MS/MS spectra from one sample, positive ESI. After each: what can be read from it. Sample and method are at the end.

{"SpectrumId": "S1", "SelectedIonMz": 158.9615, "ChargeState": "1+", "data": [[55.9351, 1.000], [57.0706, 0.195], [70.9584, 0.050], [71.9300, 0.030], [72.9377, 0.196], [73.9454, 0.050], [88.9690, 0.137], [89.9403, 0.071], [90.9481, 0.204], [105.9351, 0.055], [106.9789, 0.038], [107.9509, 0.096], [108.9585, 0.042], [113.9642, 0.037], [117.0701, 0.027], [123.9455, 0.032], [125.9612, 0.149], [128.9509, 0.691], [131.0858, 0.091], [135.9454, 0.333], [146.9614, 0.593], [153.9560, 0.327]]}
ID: Reads as inorganic or metal-containing ion. (p = 0.80). Retention 186 s.

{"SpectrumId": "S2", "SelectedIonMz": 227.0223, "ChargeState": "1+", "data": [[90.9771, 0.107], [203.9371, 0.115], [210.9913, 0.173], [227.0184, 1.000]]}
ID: Reads as inorganic or metal-containing ion. A better scan would help confirm this. (p = 0.78). Retention 184 s.

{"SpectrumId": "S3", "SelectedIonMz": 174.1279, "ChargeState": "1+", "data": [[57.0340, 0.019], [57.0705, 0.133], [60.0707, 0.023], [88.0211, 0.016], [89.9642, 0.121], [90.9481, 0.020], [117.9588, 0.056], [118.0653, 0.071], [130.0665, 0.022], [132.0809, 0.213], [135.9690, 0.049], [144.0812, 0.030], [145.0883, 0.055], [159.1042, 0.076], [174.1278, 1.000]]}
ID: [M+H]+ of C12H15N; best candidate, uncertain: 2,2,4-Trimethyl-1,2-dihydroquinoline, CC1=CC(C)(C)Nc2ccccc21. (p = 0.60). Retention 182 s.
Assigned peaks: 174.1278 C12H16N+ (precursor); 159.1042 C11H13N+•; 145.0883 C10H11N+•; 144.0812 C10H10N+ (C2H6 lost); 132.0809 C9H10N+ (C3H6 lost); 118.0653 C8H8N+ (C4H8 lost); 57.0705 C4H9+ (C8H7N lost)
Possible structures for C12H15N [M+H]+ (probability): 60% 2,2,4-Trimethyl-1,2-dihydroquinoline, CC1=CC(C)(C)Nc2ccccc21; 6% 3-tert-butyl-1H-indole, CC(C)(C)c1c[nH]c2ccccc12; 4% 2-tert-butyl-3H-indole, CC(C)(C)C1=Nc2ccccc2C1; 30% something else

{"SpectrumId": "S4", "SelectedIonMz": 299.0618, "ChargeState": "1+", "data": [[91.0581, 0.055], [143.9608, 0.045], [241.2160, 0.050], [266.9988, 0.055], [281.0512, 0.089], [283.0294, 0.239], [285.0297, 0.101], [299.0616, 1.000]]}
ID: Reads as metal adduct ion. (p = 0.52). Retention 183 s.

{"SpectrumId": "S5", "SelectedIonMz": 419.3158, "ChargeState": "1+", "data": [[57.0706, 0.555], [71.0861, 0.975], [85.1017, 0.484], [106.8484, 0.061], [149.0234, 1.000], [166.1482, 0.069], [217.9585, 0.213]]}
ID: By mass alone: 149.0234 C8H5O3+, 85.1017 C6H13+, 71.0861 C5H11+. Possible markers: 149.0234 (phthalate). Retention 183 s.

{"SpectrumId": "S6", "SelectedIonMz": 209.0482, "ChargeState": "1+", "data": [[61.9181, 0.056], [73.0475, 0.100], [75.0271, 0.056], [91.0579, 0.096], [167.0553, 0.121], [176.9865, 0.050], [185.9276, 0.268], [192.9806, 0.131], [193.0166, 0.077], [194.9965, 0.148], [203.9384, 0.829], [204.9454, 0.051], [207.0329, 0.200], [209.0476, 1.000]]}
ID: Reads as inorganic or metal-containing ion. A better scan would help confirm this. (p = 0.78). Retention 185 s.

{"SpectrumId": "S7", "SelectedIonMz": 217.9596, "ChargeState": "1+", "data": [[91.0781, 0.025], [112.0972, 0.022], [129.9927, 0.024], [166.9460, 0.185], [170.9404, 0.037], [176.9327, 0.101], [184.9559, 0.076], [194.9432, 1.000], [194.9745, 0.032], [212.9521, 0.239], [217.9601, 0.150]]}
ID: Reads as inorganic or metal-containing ion. (p = 0.80). Retention 187 s.

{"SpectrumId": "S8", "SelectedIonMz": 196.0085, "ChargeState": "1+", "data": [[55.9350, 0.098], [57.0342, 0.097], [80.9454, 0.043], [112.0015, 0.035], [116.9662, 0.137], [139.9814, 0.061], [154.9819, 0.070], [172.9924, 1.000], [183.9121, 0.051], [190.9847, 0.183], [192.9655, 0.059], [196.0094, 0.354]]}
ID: Reads as inorganic or metal-containing ion. (p = 0.80). Retention 187 s.

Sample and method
Sample origin: Tolypothrix tenuis SAG 94.79
Mass spectrometer: Q Exactive HF
This injection: setting: shaking flask culture; material: cell pellet; extract: 80% methanol
Study: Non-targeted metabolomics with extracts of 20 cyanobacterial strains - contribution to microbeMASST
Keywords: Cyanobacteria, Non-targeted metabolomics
